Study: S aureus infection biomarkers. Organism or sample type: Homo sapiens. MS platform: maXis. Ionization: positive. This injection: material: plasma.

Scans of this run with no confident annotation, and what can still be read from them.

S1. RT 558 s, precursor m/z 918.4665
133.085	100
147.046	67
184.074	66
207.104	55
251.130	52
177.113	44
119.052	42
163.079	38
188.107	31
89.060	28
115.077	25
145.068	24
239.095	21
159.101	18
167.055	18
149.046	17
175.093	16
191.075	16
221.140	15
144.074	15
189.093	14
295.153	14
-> Low-mass fragments fit 115.077 C6H11O2+, 89.060 C4H9O2+. Often a marker: 89.060 (polyethylene glycol unit); isomers are possible. No confident formula. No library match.

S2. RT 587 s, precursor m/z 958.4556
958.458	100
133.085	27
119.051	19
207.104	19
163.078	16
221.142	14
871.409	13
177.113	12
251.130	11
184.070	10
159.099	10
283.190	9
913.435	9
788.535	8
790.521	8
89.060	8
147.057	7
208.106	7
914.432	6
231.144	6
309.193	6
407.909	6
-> Neutral losses: CH3NO to 913.435. Low-mass fragments fit 89.060 C4H9O2+. Often a marker: 89.060 (polyethylene glycol unit); isomers are possible. No confident formula. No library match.

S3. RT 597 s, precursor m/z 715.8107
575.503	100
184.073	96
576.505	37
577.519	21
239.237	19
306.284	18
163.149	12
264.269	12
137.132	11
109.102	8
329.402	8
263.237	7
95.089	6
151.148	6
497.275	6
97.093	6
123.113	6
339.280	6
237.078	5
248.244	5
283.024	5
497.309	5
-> Low-mass fragments fit 163.149 C12H19+, 151.148 C11H19+, 109.102 C8H13+. No confident formula. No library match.
